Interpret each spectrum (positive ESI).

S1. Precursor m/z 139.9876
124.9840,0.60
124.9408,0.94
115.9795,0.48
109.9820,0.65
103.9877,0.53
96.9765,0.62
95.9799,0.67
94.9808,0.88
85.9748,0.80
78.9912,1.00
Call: Reads as inorganic or metal-containing ion. RT = 2.6 min

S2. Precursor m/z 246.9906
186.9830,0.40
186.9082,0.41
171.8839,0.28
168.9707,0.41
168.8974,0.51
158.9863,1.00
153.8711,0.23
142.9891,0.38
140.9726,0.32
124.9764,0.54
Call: Reads as inorganic or metal-containing ion. RT = 2.4 min

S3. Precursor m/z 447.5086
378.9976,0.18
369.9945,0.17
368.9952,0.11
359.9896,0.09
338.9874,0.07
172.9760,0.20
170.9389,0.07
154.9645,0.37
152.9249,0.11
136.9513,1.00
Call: Reads as inorganic or metal-containing ion. RT = 2.0 min

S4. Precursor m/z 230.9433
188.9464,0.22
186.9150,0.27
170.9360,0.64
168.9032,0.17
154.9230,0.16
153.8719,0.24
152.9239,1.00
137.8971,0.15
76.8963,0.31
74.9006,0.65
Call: Reads as inorganic or metal-containing ion. RT = 2.6 min

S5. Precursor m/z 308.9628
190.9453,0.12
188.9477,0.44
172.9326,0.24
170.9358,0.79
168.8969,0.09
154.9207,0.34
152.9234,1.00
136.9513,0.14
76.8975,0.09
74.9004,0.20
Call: Reads as inorganic or metal-containing ion. RT = 1.9 min

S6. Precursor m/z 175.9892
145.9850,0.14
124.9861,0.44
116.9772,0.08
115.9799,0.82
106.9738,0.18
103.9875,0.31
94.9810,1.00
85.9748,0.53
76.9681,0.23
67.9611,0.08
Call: Reads as inorganic or metal-containing ion. RT = 2.8 min

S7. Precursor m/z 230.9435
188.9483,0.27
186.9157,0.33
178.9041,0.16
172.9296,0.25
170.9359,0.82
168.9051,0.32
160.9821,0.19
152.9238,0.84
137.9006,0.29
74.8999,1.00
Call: Reads as inorganic or metal-containing ion. RT = 1.3 min

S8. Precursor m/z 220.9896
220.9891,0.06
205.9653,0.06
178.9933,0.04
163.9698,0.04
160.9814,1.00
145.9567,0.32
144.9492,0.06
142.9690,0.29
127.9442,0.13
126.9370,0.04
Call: Reads as inorganic or metal-containing ion. RT = 1.6 min

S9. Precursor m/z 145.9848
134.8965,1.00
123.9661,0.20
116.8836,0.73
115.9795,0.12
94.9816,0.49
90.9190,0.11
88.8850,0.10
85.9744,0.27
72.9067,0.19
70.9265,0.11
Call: Reads as inorganic or metal-containing ion. RT = 2.7 min

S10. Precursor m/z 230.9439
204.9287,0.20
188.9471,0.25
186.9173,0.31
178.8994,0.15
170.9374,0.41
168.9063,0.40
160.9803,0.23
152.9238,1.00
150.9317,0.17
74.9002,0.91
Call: Reads as inorganic or metal-containing ion. RT = 0.7 min

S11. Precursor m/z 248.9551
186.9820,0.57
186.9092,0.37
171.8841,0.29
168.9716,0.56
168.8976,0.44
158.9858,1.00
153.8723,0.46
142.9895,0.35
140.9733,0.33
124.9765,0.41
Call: Reads as inorganic or metal-containing ion. RT = 2.5 min

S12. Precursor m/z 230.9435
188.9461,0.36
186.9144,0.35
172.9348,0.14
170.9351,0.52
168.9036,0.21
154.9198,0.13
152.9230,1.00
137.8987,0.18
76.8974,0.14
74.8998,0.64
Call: Reads as inorganic or metal-containing ion. RT = 2.0 min

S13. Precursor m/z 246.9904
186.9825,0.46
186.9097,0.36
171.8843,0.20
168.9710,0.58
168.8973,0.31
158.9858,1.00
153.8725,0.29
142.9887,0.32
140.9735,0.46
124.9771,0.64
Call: Reads as inorganic or metal-containing ion. RT = 1.2 min

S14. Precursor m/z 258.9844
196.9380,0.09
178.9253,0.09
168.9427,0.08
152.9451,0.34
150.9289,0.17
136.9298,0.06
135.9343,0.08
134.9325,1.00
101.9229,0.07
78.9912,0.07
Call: Reads as inorganic or metal-containing ion. RT = 0.7 min

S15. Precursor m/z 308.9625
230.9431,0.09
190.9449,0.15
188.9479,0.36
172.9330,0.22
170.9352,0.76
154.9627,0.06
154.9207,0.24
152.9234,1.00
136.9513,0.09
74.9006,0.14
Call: Reads as inorganic or metal-containing ion. RT = 0.7 min

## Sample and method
Species: Cyanobacteria
Instrument: maXis
Preparation in this study: Extracts and SPE fractions; UltiMate 3000 UPLC, Kinetex 1.7 um C18 column (50x2.1 mm), maXis Impact HD Q-TOF with ESI, Bruker.
This injection: method: C18 reversed phase, ESI, maXis Q-TOF
Project: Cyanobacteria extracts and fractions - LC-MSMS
Keywords: Cyanobacteria
